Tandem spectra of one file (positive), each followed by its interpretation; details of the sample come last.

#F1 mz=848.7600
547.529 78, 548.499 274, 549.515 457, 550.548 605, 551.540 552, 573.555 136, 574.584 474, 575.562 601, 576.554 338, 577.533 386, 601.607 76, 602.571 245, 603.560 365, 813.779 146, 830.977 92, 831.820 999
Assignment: Tentative composition C53H100NO6+. The selected precursor is its M+2 isotope peak. tR 27.3 min.

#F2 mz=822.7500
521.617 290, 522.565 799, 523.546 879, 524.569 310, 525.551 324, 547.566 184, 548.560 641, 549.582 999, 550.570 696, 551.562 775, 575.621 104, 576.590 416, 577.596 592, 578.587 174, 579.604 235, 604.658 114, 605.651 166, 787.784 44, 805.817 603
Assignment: Tentative composition C51H100NO6+. This scan alone may not settle the call. tR 27.2 min.

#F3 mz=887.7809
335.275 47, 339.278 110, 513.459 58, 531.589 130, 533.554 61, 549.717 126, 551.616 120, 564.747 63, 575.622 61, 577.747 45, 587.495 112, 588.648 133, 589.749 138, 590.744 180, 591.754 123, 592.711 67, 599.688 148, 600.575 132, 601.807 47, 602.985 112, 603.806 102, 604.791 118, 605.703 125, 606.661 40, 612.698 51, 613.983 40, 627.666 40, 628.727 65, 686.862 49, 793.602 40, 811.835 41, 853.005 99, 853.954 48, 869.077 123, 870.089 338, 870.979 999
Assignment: Tentative composition C55H103N2O6+. This ion alone may not settle the call. tR 27.3 min.

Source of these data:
MS platform: LTQ Velos ETD
Preparation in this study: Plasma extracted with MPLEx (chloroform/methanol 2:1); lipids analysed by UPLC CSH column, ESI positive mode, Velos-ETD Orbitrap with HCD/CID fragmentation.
Run type: pooled QC
Method: LC-MS/MS lipidomics, positive mode
Data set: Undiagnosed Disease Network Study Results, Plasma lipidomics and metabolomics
